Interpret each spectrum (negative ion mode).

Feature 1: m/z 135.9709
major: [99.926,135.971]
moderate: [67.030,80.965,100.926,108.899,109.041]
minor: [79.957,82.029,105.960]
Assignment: C2H2NO4S-; most likely C2H3NO4S as [M-H]-. No structure assigned. Eluted at 15.4 min. Energy setting: 40.

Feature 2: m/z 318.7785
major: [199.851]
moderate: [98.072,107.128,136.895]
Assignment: Reads as inorganic or metal-containing ion. Estimated probability 0.65. Eluted at 15.4 min. Energy setting: 40.

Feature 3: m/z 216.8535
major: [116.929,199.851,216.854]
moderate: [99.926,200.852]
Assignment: Reads as inorganic or metal-containing ion. Estimated probability 0.80. Eluted at 15.5 min. Energy setting: 40.

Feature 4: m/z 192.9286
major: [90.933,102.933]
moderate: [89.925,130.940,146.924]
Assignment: Reads as inorganic or metal-containing ion. Estimated probability 0.80. Eluted at 15.3 min. Energy setting: 40.

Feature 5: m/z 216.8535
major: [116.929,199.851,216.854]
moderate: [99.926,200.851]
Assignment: Reads as inorganic or metal-containing ion. Estimated probability 0.80. Eluted at 15.3 min. Energy setting: 40.

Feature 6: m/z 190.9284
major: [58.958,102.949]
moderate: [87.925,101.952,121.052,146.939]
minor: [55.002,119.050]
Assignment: Reads as inorganic or metal-containing ion. Estimated probability 0.80. Eluted at 15.2 min. Energy setting: 40.

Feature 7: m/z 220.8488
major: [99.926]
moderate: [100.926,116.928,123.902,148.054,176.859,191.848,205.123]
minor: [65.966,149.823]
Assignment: Reads as inorganic or metal-containing ion. Estimated probability 0.80. Eluted at 15.5 min. Energy setting: 40.

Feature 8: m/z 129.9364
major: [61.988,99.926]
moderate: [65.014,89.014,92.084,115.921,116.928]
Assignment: Reads as inorganic or metal-containing ion. Estimated probability 0.80. The spectrum may be mixed. Eluted at 15.5 min. Energy setting: 40.

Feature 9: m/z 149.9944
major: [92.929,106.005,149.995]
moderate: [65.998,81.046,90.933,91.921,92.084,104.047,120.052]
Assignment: Reads as inorganic or metal-containing ion. A better scan would help confirm this. Estimated probability 0.78. Eluted at 15.4 min. Energy setting: 40.

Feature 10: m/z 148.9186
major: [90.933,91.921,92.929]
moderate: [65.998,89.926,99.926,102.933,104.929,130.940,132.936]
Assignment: Reads as inorganic or metal-containing ion. Estimated probability 0.80. Eluted at 15.2 min. Energy setting: 40.

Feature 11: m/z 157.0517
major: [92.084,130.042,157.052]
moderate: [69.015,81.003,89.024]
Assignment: Best ion formula, uncertain: C8H5N4-. A better scan would help confirm this. Much of the strong signal is not assigned to this ion. Eluted at 15.5 min. Energy setting: 40.

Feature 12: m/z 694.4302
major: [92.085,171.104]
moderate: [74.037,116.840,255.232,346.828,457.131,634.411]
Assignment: Likely the lipid PC 25:1;O (C33H64NO9P, [M+HCOO]-). Eluted at 15.2 min. Energy setting: 40.

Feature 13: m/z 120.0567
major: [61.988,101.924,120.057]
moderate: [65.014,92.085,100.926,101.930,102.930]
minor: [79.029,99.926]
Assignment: Reads as inorganic or metal-containing ion. Estimated probability 0.80. The spectrum may be mixed. Eluted at 15.2 min. Energy setting: 40.

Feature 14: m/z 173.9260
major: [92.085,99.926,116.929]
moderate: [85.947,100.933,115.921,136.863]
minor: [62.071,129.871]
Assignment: Reads as inorganic or metal-containing ion. Estimated probability 0.80. Eluted at 15.3 min. Energy setting: 40.

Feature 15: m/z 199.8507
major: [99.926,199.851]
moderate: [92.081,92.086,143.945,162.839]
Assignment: Reads as inorganic or metal-containing ion. Estimated probability 0.80. Eluted at 15.5 min. Energy setting: 40.

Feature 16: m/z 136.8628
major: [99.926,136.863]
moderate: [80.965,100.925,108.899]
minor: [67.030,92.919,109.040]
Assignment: Reads as inorganic or metal-containing ion. Estimated probability 0.80. The spectrum may be mixed. Eluted at 15.4 min. Energy setting: 40.

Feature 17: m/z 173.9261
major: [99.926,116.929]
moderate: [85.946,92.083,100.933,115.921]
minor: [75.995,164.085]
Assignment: Reads as inorganic or metal-containing ion. Estimated probability 0.80. Eluted at 15.5 min. Energy setting: 40.

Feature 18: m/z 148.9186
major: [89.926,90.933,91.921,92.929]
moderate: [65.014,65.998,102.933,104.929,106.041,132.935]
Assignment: Reads as inorganic or metal-containing ion. Estimated probability 0.80. Eluted at 15.4 min. Energy setting: 40.

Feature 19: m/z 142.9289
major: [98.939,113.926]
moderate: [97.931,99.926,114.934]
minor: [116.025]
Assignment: Reads as inorganic or metal-containing ion. Estimated probability 0.80. Eluted at 15.4 min. Energy setting: 40.

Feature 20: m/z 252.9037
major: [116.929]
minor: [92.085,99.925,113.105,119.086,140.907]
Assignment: Reads as inorganic or metal-containing ion. Estimated probability 0.80. Eluted at 15.3 min. Energy setting: 40.

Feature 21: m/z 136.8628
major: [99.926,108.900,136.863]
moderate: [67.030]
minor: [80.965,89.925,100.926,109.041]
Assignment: Reads as inorganic or metal-containing ion. Estimated probability 0.80. The spectrum may be mixed. Eluted at 15.2 min. Energy setting: 40.

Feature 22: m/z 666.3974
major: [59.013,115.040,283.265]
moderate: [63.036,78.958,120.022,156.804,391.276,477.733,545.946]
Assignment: Ion formula C32H61NO11P-; adduct and structure open. A better scan would help confirm this. Estimated probability 0.92. Eluted at 15.2 min. Energy setting: 40.
Assigned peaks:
59.013 = C2H3O2-
78.958 = O3P-
115.040 = C5H7O3-
283.265 = C18H35O2-

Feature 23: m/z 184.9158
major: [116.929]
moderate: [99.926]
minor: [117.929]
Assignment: Reads as inorganic or metal-containing ion. Estimated probability 0.80. Eluted at 15.3 min. Energy setting: 40.

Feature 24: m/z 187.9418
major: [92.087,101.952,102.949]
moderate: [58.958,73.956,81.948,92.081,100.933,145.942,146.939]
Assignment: Reads as inorganic or metal-containing ion. Estimated probability 0.80. Eluted at 15.3 min. Energy setting: 40.

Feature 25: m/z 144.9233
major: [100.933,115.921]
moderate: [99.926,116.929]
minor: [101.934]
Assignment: Reads as inorganic or metal-containing ion. Estimated probability 0.80. Eluted at 15.2 min. Energy setting: 40.

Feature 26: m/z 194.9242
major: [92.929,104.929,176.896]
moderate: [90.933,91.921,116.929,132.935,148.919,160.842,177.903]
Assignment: Reads as inorganic or metal-containing ion. Estimated probability 0.80. Eluted at 15.5 min. Energy setting: 40.

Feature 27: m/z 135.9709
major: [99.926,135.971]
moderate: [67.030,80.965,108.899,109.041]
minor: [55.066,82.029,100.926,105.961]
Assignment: C2H2NO4S-; most likely C2H3NO4S as [M-H]-. No structure assigned. Eluted at 15.2 min. Energy setting: 40.

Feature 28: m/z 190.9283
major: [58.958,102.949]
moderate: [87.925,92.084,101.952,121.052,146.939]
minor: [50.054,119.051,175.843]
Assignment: Reads as inorganic or metal-containing ion. Estimated probability 0.80. Eluted at 15.4 min. Energy setting: 40.

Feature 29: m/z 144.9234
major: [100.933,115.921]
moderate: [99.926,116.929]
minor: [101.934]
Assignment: Reads as inorganic or metal-containing ion. Estimated probability 0.80. Eluted at 15.4 min. Energy setting: 40.

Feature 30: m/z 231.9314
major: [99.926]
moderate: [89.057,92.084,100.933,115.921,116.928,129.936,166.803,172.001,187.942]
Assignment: Reads as inorganic or metal-containing ion. Estimated probability 0.80. Eluted at 15.3 min. Energy setting: 40.

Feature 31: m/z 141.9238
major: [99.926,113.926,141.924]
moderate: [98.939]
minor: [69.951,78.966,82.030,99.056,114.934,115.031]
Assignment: Reads as inorganic or metal-containing ion. Estimated probability 0.80. Eluted at 15.4 min. Energy setting: 40.

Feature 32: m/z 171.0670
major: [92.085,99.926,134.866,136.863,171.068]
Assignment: Reads as inorganic or metal-containing ion. Estimated probability 0.80. Eluted at 15.5 min. Energy setting: 40.

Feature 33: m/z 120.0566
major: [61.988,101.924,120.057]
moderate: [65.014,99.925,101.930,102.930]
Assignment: Reads as inorganic or metal-containing ion. Estimated probability 0.80. The spectrum may be mixed. Eluted at 15.4 min. Energy setting: 40.

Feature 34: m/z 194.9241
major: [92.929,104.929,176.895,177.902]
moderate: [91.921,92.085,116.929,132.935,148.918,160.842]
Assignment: Reads as inorganic or metal-containing ion. Estimated probability 0.80. Eluted at 15.2 min. Energy setting: 40.

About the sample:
Sample origin: Canis lupus familiaris
Instrument: Thermo Q Exactive Orbitrap
Study design: Serum metabolomes of diabetic dogs were compared with breed-matched healthy control dogs to test whether they resemble human type 1 diabetes. Untargeted LC-MS was run in positive and negative ion modes.
Material: serum
This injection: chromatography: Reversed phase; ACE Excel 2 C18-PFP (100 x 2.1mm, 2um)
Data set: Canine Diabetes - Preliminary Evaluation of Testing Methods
